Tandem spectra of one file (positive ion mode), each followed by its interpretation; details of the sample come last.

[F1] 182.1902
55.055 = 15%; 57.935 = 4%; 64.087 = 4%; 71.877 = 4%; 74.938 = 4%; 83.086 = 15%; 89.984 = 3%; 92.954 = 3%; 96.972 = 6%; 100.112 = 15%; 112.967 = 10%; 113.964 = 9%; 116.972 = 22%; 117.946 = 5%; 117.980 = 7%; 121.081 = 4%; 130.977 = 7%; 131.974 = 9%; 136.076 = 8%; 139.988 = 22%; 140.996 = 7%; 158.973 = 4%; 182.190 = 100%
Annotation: The ion is C12H24N+. Elutes at 543 s.

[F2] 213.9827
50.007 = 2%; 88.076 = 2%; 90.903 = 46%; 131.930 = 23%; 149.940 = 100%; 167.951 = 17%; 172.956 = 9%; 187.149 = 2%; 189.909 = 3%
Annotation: Reads as inorganic or metal-containing ion. Elutes at 543 s.

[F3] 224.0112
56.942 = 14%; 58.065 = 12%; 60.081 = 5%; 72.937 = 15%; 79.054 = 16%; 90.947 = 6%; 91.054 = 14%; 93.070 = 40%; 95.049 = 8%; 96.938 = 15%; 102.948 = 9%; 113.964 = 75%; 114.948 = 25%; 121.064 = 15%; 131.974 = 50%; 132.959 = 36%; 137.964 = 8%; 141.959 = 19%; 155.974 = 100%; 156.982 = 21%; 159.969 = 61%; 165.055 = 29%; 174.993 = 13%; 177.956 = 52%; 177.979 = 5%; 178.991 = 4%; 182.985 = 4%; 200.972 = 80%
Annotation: Reads as inorganic or metal-containing ion. Elutes at 544 s.

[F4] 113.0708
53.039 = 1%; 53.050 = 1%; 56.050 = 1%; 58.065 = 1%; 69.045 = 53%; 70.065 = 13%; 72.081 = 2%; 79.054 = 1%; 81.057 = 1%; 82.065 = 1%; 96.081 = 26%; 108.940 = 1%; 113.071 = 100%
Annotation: Likely formula C5H8N2O ([M+H]+, ion C5H9N2O+). Elutes at 546 s.
Peak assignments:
113.071 = precursor
70.065 = C4H8N+
69.045 = C3H5N2+

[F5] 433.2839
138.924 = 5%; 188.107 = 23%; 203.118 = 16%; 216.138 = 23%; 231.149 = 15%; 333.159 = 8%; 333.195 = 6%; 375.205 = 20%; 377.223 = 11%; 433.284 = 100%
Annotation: Likely CCOc1ccc2c(c1)C(C)=CC(C)(C)N2c1cc(OCC)cc2c1NC(C)(C)C=C2C (C28H36N2O2, [M+H]+). Elutes at 547 s.
Possible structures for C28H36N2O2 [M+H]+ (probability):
0.77 CCOc1ccc2c(c1)C(C)=CC(C)(C)N2c1cc(OCC)cc2c1NC(C)(C)C=C2C
0.04 CCOc1ccc2c(c1)C(C)=CC(C)(C)N2c1c(OCC)ccc2c1C(C)=CC(C)(C)N2
0.19 something else
Peak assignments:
433.284 = precursor
377.223 = C24H29N2O2+
375.205 = C24H27N2O2+
333.195 = C22H25N2O+
333.159 = C21H21N2O2+
231.149 = C14H19N2O+
216.138 = C14H18NO+
203.118 = C12H15N2O+
188.107 = C12H14NO+

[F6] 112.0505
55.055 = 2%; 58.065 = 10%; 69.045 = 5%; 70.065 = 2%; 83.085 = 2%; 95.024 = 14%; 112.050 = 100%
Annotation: Likely Cytosine, N=c1ccnc(O)[nH]1 (C4H5N3O, [M+H]+). Likely class: Diazines. Elutes at 548 s.
Possible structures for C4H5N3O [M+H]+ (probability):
0.76 Cytosine, N=c1ccnc(O)[nH]1
0.24 something else
Peak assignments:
112.050 = precursor
95.024 = C4H3N2O+
69.045 = C3H5N2+

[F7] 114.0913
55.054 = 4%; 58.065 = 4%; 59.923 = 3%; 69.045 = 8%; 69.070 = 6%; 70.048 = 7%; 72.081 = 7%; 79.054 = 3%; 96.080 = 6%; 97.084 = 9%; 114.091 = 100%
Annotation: The ion is C6H12NO+. Elutes at 548 s.
Possible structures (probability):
0.12 Caprolactam, OC1=NCCCCC1 as [M+H]+
0.06 5-iminohexan-2-one, CC(=N)CCC(C)=O as [M+H]+
0.04 Aminocaproic acid, NCCCCCC(=O)O as [M+H-H2O]+
0.78 something else
Peak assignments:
114.091 = precursor
96.080 = C6H10N+
79.054 = C6H7+
72.081 = C4H10N+
69.070 = C5H9+
58.065 = C3H8N+
55.054 = C4H7+

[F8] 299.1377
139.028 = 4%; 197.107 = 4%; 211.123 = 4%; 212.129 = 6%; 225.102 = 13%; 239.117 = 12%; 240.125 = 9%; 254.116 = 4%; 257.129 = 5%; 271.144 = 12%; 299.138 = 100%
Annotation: Likely formula C17H18N2O3 ([M+H]+, ion C17H19N2O3+). Elutes at 550 s.
Peak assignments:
299.138 = precursor
271.144 = C16H19N2O2+
257.129 = C15H17N2O2+
240.125 = C15H16N2O+•
239.117 = C15H15N2O+
225.102 = C14H13N2O+
211.123 = C14H15N2+
197.107 = C13H13N2+

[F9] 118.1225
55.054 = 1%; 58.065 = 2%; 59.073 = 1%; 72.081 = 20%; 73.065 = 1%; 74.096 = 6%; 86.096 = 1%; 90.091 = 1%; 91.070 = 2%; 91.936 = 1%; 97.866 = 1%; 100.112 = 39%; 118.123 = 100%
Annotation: Likely N,N-Diethylethanolamine, CCN(CC)CCO (C6H15NO, [M+H]+). Elutes at 554 s.
Possible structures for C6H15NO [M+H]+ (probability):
0.89 N,N-Diethylethanolamine, CCN(CC)CCO
0.11 something else
Peak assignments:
118.123 = precursor
100.112 = C6H14N+
74.096 = C4H12N+
72.081 = C4H10N+
58.065 = C3H8N+

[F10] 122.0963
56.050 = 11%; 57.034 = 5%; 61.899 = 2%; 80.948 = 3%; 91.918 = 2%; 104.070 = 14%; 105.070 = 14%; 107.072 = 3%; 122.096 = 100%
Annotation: [M+H]+ of C8H11N; best candidate, uncertain: Phenethylamine, NCCc1ccccc1. Elutes at 557 s.

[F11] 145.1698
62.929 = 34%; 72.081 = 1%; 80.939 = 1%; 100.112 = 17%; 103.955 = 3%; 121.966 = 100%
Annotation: Likely formula C8H20N2 ([M+H]+, ion C8H21N2+). Much of the strong signal is not assigned to this ion. Elutes at 557 s.

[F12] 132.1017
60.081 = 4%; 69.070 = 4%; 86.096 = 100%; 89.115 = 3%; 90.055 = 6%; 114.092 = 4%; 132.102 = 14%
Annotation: Tentatively Leucine, CC(C)CC(N)C(=O)O or a related isomer (C6H13NO2, [M+H]+). Elutes at 559 s.
Possible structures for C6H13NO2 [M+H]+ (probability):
0.51 Leucine, CC(C)CC(N)C(=O)O
0.08 Isoleucine, CCC(C)C(N)C(=O)O
0.41 something else
Peak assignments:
132.102 = precursor
114.092 = C6H12NO+
90.055 = C3H8NO2+
86.096 = C5H12N+
69.070 = C5H9+

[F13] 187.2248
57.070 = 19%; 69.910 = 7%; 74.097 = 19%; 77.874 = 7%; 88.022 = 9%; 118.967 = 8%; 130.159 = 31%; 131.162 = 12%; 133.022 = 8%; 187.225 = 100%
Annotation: The ion is C12H28N+. The selected precursor is its M+1 isotope peak. Elutes at 574 s.

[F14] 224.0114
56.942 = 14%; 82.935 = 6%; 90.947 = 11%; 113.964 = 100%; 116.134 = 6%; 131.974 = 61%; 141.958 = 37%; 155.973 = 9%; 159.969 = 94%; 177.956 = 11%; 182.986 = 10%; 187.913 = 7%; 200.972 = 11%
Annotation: Reads as inorganic or metal-containing ion. Elutes at 582 s.

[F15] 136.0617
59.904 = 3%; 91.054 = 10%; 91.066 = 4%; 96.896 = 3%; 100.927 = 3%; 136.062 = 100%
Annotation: Tentative composition C5H6N5+. Elutes at 595 s.

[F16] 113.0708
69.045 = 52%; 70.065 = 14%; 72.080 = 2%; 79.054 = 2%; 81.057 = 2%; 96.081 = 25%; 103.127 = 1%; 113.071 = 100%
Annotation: Likely OCCn1ccnc1 (C5H8N2O, [M+H]+). Elutes at 600 s.
Possible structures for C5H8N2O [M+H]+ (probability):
0.75 OCCn1ccnc1
0.25 something else
Peak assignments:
113.071 = precursor
70.065 = C4H8N+
69.045 = C3H5N2+

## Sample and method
Organism or sample type: Mus musculus
Instrument: Q Exactive
Sample metadata: extract: 70% methanol; material: ileum
Dataset: BAAT knockout mouse metabolome
Repository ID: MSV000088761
